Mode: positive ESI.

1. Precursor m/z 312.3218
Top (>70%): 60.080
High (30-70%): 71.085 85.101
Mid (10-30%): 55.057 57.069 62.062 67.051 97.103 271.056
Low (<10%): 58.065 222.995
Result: Tentative composition C20H42NO+. Retention 3.5 min.
Annotated peaks: m/z 57.069 C4H9+; m/z 58.065 C3H8N+; m/z 60.080 C3H10N+; m/z 71.085 C5H11+; m/z 85.101 C6H13+

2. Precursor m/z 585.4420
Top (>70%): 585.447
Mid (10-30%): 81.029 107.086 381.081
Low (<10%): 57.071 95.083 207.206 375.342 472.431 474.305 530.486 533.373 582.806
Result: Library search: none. No formula scored well. By mass alone: 107.086 C8H11+, 57.071 C4H9+. Retention 3.5 min.

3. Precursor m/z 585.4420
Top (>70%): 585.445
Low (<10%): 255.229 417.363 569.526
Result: Tentative composition C37H62O3P+. Retention 3.5 min.

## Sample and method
Source: Antarctic bacteria
Instrument: Agilent QTOF
Sample: medium: M1; treatment: sodium nitroprusside (SNP)
Title: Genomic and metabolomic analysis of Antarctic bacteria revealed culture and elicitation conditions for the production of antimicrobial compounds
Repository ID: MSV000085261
